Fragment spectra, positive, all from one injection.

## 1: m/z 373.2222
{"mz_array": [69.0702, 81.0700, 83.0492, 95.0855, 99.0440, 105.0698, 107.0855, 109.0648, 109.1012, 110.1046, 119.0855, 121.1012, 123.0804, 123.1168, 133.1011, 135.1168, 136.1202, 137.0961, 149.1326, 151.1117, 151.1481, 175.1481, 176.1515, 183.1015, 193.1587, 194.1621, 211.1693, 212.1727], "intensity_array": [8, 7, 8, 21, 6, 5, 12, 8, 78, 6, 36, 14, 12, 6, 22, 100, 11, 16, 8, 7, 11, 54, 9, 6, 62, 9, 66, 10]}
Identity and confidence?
C19H33O7+; most likely C19H32O7 as [M+H]+. No structure assigned. (p = 0.98). Retention 135 s.
Peak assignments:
- 211.1693 C13H23O2+
- 193.1587 C13H21O+
- 183.1015 C10H15O3+
- 175.1481 C13H19+
- 151.1481 C11H19+
- 151.1117 C10H15O+
- 149.1326 C11H17+
- 137.0961 C9H13O+
- 135.1168 C10H15+
- 123.1168 C9H15+
- 119.0855 C9H11+
- 109.1012 C8H13+
- 109.0648 C7H9O+
- 107.0855 C8H11+
- 105.0698 C8H9+
- 99.0440 C5H7O2+
- 95.0855 C7H11+
- 83.0492 C5H7O+
- 81.0700 C6H9+
- 69.0702 C5H9+
Structure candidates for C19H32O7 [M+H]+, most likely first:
- CC1=CC(=O)CC(C)(C)C1CCC(C)OC1OC(CO)C(O)C(O)C1O 12%
- none of these 88%

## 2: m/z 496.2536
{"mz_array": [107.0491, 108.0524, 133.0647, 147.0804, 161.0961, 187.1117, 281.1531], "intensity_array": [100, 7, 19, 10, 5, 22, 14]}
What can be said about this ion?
[M+NH4]+ of C25H34O9; a weak lead is OCC1OC(OC(CCc2ccc(O)cc2)CC(O)CCc2ccc(O)cc2)C(O)C(O)C1O or something close to it. (p = 0.52). Retention 135 s.
Peak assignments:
- 187.1117 C13H15O+
- 161.0961 C11H13O+
- 147.0804 C10H11O+
- 133.0647 C9H9O+
- 107.0491 C7H7O+
Structure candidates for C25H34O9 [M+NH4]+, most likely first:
- OCC1OC(OC(CCc2ccc(O)cc2)CC(O)CCc2ccc(O)cc2)C(O)C(O)C1O 52%
- OCC1OC(OC(CCc2ccc(O)cc2)C(O)CCCc2ccc(O)cc2)C(O)C(O)C1O 6%
- none of these 42%

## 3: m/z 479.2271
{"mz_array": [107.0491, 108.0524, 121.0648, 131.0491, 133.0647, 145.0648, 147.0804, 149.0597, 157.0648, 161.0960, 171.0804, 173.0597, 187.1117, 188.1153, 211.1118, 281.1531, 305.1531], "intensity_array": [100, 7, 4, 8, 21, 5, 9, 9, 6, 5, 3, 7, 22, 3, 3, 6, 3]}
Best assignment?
[M+H]+ of C25H34O9; a weak lead is OCC1OC(OC(CCc2ccc(O)cc2)CC(O)CCc2ccc(O)cc2)C(O)C(O)C1O or something close to it. (p = 0.59). Retention 135 s.
Peak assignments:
- 281.1531 C19H21O2+
- 187.1117 C13H15O+
- 173.0597 C11H9O2+
- 161.0960 C11H13O+
- 157.0648 C11H9O+
- 149.0597 C9H9O2+
- 147.0804 C10H11O+
- 145.0648 C10H9O+
- 133.0647 C9H9O+
- 131.0491 C9H7O+
- 107.0491 C7H7O+
Structure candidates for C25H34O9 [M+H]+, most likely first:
- OCC1OC(OC(CCc2ccc(O)cc2)CC(O)CCc2ccc(O)cc2)C(O)C(O)C1O 59%
- OCC1OC(OC(CCCCc2ccc(O)c(O)c2)CCc2ccc(O)cc2)C(O)C(O)C1O 5%
- none of these 36%

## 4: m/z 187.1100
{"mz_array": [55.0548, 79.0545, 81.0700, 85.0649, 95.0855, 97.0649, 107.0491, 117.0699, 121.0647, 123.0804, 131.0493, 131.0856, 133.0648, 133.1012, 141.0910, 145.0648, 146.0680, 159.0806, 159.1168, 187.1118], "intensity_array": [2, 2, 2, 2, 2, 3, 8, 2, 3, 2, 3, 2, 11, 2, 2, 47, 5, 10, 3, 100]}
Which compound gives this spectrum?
C13H15O+; most likely C13H14O as [M+H]+. No structure assigned. (p = 0.86). Retention 135 s.
Peak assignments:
- 187.1118 precursor
- 159.1168 C12H15+ (CO lost)
- 159.0806 C11H11O+ (C2H4 lost)
- 145.0648 C10H9O+ (C3H6 lost)
- 133.0648 C9H9O+ (C4H6 lost)
- 131.0856 C10H11+ (C3H4O lost)
- 131.0493 C9H7O+ (C4H8 lost)
- 121.0647 C8H9O+ (C5H6 lost)
- 117.0699 C9H9+ (C4H6O lost)
- 107.0491 C7H7O+ (C6H8 lost)
- 97.0649 C6H9O+ (C7H6 lost)
- 85.0649 C5H9O+
- 81.0700 C6H9+
- 55.0548 C4H7+

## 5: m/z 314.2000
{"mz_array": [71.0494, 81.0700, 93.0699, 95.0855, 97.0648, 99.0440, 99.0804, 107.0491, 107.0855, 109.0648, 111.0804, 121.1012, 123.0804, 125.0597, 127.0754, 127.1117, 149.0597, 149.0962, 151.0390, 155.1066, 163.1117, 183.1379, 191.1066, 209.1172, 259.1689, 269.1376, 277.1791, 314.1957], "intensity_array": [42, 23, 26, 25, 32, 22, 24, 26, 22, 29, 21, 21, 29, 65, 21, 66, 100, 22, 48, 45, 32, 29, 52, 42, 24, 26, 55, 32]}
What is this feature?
Small ions: 107.0855 C8H11+, 95.0855 C7H11+, 93.0699 C7H9+, 81.0700 C6H9+. No formula scored well. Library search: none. Retention 136 s.

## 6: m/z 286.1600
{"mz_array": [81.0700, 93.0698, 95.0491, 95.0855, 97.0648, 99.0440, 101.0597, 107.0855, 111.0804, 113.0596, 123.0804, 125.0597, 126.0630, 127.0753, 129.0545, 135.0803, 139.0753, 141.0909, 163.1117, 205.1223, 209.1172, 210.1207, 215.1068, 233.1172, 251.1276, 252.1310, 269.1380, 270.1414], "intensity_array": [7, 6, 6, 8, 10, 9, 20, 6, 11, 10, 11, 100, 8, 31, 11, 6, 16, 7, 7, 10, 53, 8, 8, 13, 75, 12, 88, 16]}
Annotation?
Small ions: 107.0855 C8H11+, 95.0855 C7H11+, 93.0698 C7H9+, 81.0700 C6H9+. No formula scored well. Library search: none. Retention 136 s.

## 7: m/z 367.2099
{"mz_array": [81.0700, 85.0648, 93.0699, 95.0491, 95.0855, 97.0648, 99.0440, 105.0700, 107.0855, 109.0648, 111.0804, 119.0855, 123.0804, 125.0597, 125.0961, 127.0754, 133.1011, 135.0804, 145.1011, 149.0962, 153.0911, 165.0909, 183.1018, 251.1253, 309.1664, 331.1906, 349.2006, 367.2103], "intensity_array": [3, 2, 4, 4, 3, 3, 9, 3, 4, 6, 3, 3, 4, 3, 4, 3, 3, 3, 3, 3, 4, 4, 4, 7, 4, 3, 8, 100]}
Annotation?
Ion formula probably C18H32NaO6+. (p = 0.77). Retention 136 s.
Peak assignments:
- 367.2103 precursor
- 349.2006 C18H30NaO5+ (H2O lost)
- 309.1664 C15H26NaO5+ (C3H6O lost)
- 251.1253 C12H20NaO4+
- 183.1018 C10H15O3+
- 165.0909 C10H13O2+
- 153.0911 C9H13O2+
- 145.1011 C11H13+
- 127.0754 C7H11O2+
- 125.0597 C7H9O2+
- 119.0855 C9H11+
- 111.0804 C7H11O+
- 109.0648 C7H9O+
- 107.0855 C8H11+
- 105.0700 C8H9+
- 99.0440 C5H7O2+
- 97.0648 C6H9O+
- 95.0855 C7H11+
- 95.0491 C6H7O+
- 93.0699 C7H9+
- 85.0648 C5H9O+
- 81.0700 C6H9+

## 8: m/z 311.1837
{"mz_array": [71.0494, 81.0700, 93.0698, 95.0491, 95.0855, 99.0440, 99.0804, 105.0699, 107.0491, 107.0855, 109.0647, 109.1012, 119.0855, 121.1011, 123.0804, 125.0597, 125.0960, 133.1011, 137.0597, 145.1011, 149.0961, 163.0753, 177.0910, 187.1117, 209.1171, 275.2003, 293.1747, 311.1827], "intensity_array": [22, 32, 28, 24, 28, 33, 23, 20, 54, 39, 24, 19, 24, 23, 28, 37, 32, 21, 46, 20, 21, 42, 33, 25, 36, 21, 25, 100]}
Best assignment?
Ion formula probably C17H27O5+. (p = 0.63). Retention 136 s.
Peak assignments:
- 311.1827 precursor
- 293.1747 C17H25O4+ (H2O lost)
- 209.1171 C12H17O3+
- 177.0910 C11H13O2+
- 163.0753 C10H11O2+
- 145.1011 C11H13+
- 137.0597 C8H9O2+
- 125.0597 C7H9O2+
- 119.0855 C9H11+
- 109.1012 C8H13+
- 109.0647 C7H9O+
- 107.0855 C8H11+
- 107.0491 C7H7O+
- 105.0699 C8H9+
- 99.0804 C6H11O+
- 99.0440 C5H7O2+
- 95.0855 C7H11+
- 95.0491 C6H7O+
- 93.0698 C7H9+
- 81.0700 C6H9+
- 71.0494 C4H7O+

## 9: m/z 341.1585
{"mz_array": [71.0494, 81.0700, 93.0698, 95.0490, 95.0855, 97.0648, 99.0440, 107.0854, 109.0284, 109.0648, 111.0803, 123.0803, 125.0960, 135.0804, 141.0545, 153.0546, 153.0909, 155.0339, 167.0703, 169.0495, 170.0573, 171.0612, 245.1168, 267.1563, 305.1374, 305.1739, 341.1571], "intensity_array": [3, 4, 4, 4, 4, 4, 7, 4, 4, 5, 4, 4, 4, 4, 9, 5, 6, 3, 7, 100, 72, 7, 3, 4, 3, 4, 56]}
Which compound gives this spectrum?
Ion formula probably C15H26NaO7+. Another ion of the same compound would help confirm this. (p = 0.53). Retention 138 s.
Peak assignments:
- 341.1571 precursor
- 267.1563 C13H24NaO4+ (C2H2O3 lost)
- 170.0573 C8H10O4+•
- 169.0495 C8H9O4+
- 167.0703 C9H11O3+
- 153.0909 C9H13O2+
- 153.0546 C8H9O3+
- 141.0545 C7H9O3+
- 111.0803 C7H11O+
- 109.0648 C7H9O+
- 109.0284 C6H5O2+
- 99.0440 C5H7O2+

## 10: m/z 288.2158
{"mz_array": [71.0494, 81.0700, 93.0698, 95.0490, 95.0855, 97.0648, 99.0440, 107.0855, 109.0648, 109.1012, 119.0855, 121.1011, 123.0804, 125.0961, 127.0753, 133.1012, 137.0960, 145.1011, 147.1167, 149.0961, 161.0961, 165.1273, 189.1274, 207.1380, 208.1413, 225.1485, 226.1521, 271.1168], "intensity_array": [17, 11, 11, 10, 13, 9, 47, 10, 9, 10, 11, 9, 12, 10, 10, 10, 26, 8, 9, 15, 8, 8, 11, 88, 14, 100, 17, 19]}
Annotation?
C15H30NO4+; most likely C15H26O4 as [M+NH4]+. No structure assigned. (p = 0.81). Retention 138 s.
Peak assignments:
- 225.1485 C13H21O3+ (C2H9NO lost)
- 207.1380 C13H19O2+ (C2H11NO2 lost)
- 189.1274 C13H17O+ (C2H13NO3 lost)
- 147.1167 C11H15+
- 145.1011 C11H13+
- 137.0960 C9H13O+
- 127.0753 C7H11O2+
- 119.0855 C9H11+
- 109.1012 C8H13+
- 109.0648 C7H9O+
- 107.0855 C8H11+
- 99.0440 C5H7O2+
- 97.0648 C6H9O+
- 95.0855 C7H11+
- 95.0490 C6H7O+
- 93.0698 C7H9+
- 81.0700 C6H9+
- 71.0494 C4H7O+

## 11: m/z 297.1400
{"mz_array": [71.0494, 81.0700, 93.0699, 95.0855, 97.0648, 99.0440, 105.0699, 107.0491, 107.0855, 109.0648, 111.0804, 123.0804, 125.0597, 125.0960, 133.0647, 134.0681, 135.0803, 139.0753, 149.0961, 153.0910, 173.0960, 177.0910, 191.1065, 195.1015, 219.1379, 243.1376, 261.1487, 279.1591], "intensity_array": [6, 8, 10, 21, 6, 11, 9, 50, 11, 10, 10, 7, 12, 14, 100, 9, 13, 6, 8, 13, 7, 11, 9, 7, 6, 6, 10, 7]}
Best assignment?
Small ions: 107.0855 C8H11+, 105.0699 C8H9+, 95.0855 C7H11+, 93.0699 C7H9+, 81.0700 C6H9+. No formula scored well. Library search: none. Retention 138 s.

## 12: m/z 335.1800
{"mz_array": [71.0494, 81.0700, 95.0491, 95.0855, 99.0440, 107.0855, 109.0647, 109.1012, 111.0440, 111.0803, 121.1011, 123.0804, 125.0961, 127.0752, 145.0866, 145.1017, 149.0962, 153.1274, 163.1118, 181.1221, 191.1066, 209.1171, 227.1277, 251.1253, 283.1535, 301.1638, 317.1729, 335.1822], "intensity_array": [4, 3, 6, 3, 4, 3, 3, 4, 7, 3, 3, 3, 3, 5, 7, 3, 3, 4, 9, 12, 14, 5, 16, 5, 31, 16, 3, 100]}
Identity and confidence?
Ion formula probably C17H28NaO5+. A better scan would help confirm this. (p = 0.70). Retention 139 s.
Peak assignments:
- 335.1822 precursor
- 317.1729 C17H26NaO4+ (H2O lost)
- 251.1253 C12H20NaO4+ (C5H8O lost)
- 227.1277 C12H19O4+
- 209.1171 C12H17O3+
- 191.1066 C12H15O2+
- 181.1221 C11H17O2+
- 163.1118 C11H15O+
- 153.1274 C10H17O+
- 145.1017 C11H13+
- 145.0866 C7H13O3+
- 127.0752 C7H11O2+
- 111.0803 C7H11O+
- 111.0440 C6H7O2+
- 109.1012 C8H13+
- 109.0647 C7H9O+
- 107.0855 C8H11+
- 99.0440 C5H7O2+
- 95.0855 C7H11+
- 95.0491 C6H7O+
- 81.0700 C6H9+
- 71.0494 C4H7O+

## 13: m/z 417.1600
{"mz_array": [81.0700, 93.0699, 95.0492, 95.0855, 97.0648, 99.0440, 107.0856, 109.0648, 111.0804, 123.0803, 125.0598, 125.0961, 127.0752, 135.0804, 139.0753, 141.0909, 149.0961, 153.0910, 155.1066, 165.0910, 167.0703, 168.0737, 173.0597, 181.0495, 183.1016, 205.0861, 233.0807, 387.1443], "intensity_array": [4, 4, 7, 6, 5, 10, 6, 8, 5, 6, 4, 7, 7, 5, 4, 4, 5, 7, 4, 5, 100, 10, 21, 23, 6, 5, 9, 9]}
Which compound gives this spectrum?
Small ions: 107.0856 C8H11+, 95.0855 C7H11+. No formula scored well. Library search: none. Retention 139 s.

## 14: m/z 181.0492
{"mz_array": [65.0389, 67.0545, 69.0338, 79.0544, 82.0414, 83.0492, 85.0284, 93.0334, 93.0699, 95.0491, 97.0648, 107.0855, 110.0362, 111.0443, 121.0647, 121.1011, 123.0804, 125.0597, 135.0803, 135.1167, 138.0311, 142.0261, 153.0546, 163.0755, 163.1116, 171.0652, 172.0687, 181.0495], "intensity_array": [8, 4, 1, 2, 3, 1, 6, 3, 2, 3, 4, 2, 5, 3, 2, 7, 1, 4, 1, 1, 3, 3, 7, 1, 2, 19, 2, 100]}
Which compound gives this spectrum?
[M+H-H2O]+ of C9H10O5; best candidate, uncertain: Syringic acid, COc1cc(C(=O)O)cc(OC)c1O. (p = 0.56). Retention 139 s.
Peak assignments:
- 181.0495 precursor
- 153.0546 C8H9O3+ (CO lost)
- 142.0261 C6H6O4+•
- 138.0311 C7H6O3+•
- 125.0597 C7H9O2+ (C2O2 lost)
- 111.0443 C6H7O2+ (C3H2O2 lost)
- 110.0362 C6H6O2+•
- 97.0648 C6H9O+ (C3O3 lost)
- 95.0491 C6H7O+ (C3H2O3 lost)
- 93.0699 C7H9+ (C2O4 lost)
- 93.0334 C6H5O+ (C3H4O3 lost)
- 85.0284 C4H5O2+ (C5H4O2 lost)
- 83.0492 C5H7O+ (C4H2O3 lost)
- 79.0544 C6H7+
- 69.0338 C4H5O+
- 67.0545 C5H7+
- 65.0389 C5H5+
Structure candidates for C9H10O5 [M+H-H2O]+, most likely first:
- Syringic acid, COc1cc(C(=O)O)cc(OC)c1O 56%
- 3-Hydroxy-4,5-dimethoxybenzoic acid, COc1cc(C(=O)O)cc(O)c1OC 5%
- none of these 39%

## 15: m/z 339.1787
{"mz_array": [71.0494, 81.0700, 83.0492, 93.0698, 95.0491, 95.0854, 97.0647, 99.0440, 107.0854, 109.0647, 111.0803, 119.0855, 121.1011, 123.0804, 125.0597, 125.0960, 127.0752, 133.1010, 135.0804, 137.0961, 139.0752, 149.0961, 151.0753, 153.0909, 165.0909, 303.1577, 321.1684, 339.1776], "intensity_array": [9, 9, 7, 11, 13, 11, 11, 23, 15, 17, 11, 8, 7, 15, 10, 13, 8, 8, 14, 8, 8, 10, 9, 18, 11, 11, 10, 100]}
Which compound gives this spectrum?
Ion formula C18H27O6+; adduct and structure open. A better scan would help confirm this. (p = 0.92). Retention 140 s.
Peak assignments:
- 339.1776 precursor
- 321.1684 C18H25O5+ (H2O lost)
- 303.1577 C18H23O4+ (2 H2O lost)
- 165.0909 C10H13O2+
- 153.0909 C9H13O2+
- 151.0753 C9H11O2+
- 139.0752 C8H11O2+
- 137.0961 C9H13O+
- 127.0752 C7H11O2+
- 125.0597 C7H9O2+
- 119.0855 C9H11+
- 111.0803 C7H11O+
- 109.0647 C7H9O+
- 107.0854 C8H11+
- 99.0440 C5H7O2+
- 97.0647 C6H9O+
- 95.0854 C7H11+
- 95.0491 C6H7O+
- 93.0698 C7H9+
- 83.0492 C5H7O+
- 81.0700 C6H9+
- 71.0494 C4H7O+

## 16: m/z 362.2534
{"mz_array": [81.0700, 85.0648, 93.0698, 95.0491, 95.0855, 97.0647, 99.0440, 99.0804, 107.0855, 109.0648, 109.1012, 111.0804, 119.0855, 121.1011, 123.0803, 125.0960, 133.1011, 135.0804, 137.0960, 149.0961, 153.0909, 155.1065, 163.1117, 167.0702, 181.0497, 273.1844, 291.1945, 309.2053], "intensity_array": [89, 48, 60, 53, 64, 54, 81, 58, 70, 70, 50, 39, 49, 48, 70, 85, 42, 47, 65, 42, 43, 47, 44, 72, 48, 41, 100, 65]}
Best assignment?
C18H36NO6+; most likely C18H32O6 as [M+NH4]+. No structure assigned. A better scan would help confirm this. (p = 0.93). Retention 140 s.
Peak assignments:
- 309.2053 C18H29O4+ (2 H2O + NH3 lost)
- 291.1945 C18H27O3+ (H9NO3 lost)
- 273.1844 C18H25O2+ (H11NO4 lost)
- 181.0497 C9H9O4+
- 167.0702 C9H11O3+
- 163.1117 C11H15O+
- 155.1065 C9H15O2+
- 153.0909 C9H13O2+
- 137.0960 C9H13O+
- 119.0855 C9H11+
- 111.0804 C7H11O+
- 109.1012 C8H13+
- 109.0648 C7H9O+
- 107.0855 C8H11+
- 99.0804 C6H11O+
- 99.0440 C5H7O2+
- 97.0647 C6H9O+
- 95.0855 C7H11+
- 95.0491 C6H7O+
- 93.0698 C7H9+
- 85.0648 C5H9O+
- 81.0700 C6H9+
Structure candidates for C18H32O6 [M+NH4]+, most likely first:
- delta14-10-PhytoF, CCC(O)C=CC1OC(C(O)CCCCCCCC(=O)O)CC1O 5%
- delta14-9-PhytoF, CCC(O)C=CC(O)C1CC(O)C(CCCCCCCC(=O)O)O1 5%
- FA 18:2+4O, CCC(O)C1CC(O)C(C=CC(O)CCCCCCCC(=O)O)O1 3%
- none of these 87%

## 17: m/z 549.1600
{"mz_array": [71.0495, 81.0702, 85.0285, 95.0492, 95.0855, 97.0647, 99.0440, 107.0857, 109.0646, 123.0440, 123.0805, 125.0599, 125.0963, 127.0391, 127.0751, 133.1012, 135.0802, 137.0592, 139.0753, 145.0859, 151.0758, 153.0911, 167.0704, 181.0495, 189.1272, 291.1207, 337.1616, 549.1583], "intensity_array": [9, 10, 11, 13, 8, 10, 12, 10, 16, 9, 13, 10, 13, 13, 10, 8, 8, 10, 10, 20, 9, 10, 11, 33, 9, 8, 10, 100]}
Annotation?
C24H30NaO13+; most likely C24H30O13 as [M+Na]+. No structure assigned. A better scan would help confirm this. (p = 0.92). Retention 141 s.
Peak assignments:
- 549.1583 precursor
- 337.1616 C16H26NaO6+
- 189.1272 C13H17O+
- 181.0495 C9H9O4+
- 167.0704 C9H11O3+
- 153.0911 C9H13O2+
- 151.0758 C9H11O2+
- 145.0859 C7H13O3+
- 139.0753 C8H11O2+
- 137.0592 C8H9O2+
- 127.0751 C7H11O2+
- 127.0391 C6H7O3+
- 125.0599 C7H9O2+
- 123.0440 C7H7O2+
- 109.0646 C7H9O+
- 107.0857 C8H11+
- 99.0440 C5H7O2+
- 97.0647 C6H9O+
- 95.0855 C7H11+
- 95.0492 C6H7O+
- 85.0285 C4H5O2+
- 81.0702 C6H9+
- 71.0495 C4H7O+
Structure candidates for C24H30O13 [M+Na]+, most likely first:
- COc1cc(C(=O)OCC2OC(Oc3c(OC)cc(CO)cc3OC)C(O)C(O)C2O)cc(OC)c1O (in silico) 7%
- COc1cc(C(=O)OCC2OC(Oc3cc(OC)c(OC)c(OC)c3)C(O)C(O)C2O)cc(OC)c1O 5%
- COc1cc(OC)c(OC2OC(COC(=O)c3cc(OC)c(O)c(OC)c3)C(O)C(O)C2O)c(OC)c1 (in silico) 3%
- none of these 85%

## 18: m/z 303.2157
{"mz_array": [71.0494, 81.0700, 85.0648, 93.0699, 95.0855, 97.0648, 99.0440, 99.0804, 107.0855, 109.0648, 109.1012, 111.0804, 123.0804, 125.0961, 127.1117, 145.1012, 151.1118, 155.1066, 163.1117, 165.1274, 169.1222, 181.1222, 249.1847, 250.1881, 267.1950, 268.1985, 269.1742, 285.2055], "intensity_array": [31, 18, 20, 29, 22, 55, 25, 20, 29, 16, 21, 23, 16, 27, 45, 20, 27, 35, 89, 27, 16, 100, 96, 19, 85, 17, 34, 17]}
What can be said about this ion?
C16H31O5+; most likely C16H30O5 as [M+H]+. No structure assigned. (p = 0.95). Retention 142 s.
Peak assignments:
- 285.2055 C16H29O4+ (H2O lost)
- 269.1742 C15H25O4+ (CH6O lost)
- 267.1950 C16H27O3+ (2 H2O lost)
- 249.1847 C16H25O2+ (3 H2O lost)
- 169.1222 C10H17O2+
- 165.1274 C11H17O+
- 163.1117 C11H15O+
- 155.1066 C9H15O2+
- 151.1118 C10H15O+
- 145.1012 C11H13+
- 127.1117 C8H15O+
- 111.0804 C7H11O+
- 109.1012 C8H13+
- 109.0648 C7H9O+
- 107.0855 C8H11+
- 99.0804 C6H11O+
- 99.0440 C5H7O2+
- 97.0648 C6H9O+
- 95.0855 C7H11+
- 93.0699 C7H9+
- 85.0648 C5H9O+
- 81.0700 C6H9+
- 71.0494 C4H7O+

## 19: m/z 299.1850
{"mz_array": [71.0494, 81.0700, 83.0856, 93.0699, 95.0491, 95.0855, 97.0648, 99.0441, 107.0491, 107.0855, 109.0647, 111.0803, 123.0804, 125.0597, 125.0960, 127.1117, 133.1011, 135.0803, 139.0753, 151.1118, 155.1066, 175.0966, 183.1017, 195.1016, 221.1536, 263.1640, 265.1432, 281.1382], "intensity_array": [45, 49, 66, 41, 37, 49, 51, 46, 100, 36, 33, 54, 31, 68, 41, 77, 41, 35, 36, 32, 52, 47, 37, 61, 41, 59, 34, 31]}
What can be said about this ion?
C16H27O5+; most likely C16H26O5 as [M+H]+. No structure assigned. (p = 0.72). Retention 142 s.
Peak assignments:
- 265.1432 C15H21O4+ (CH6O lost)
- 263.1640 C16H23O3+ (2 H2O lost)
- 221.1536 C14H21O2+ (C2H6O3 lost)
- 195.1016 C11H15O3+
- 183.1017 C10H15O3+
- 175.0966 C8H15O4+
- 155.1066 C9H15O2+
- 151.1118 C10H15O+
- 139.0753 C8H11O2+
- 127.1117 C8H15O+
- 125.0597 C7H9O2+
- 111.0803 C7H11O+
- 109.0647 C7H9O+
- 107.0855 C8H11+
- 107.0491 C7H7O+
- 99.0441 C5H7O2+
- 97.0648 C6H9O+
- 95.0855 C7H11+
- 95.0491 C6H7O+
- 93.0699 C7H9+
- 83.0856 C6H11+
- 81.0700 C6H9+
- 71.0494 C4H7O+
Structure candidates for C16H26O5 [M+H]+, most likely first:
- COC1C(=O)CCC(C)(O)C1(O)C1(C)OC1CC=C(C)C 19%
- COC1C(O)CCC2(CO2)C1(O)C1(C)OC1CC=C(C)C 5%
- CC1CCC2C(C)C(CO)OC3OC4(C)CCC1C32OO4 3%
- none of these 73%

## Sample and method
Organism: Homo sapiens
Instrument: Q Exactive
Extract: ethanol-water (9:1)
Method: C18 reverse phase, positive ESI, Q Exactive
Material: oral cavity swab
Time: day 6
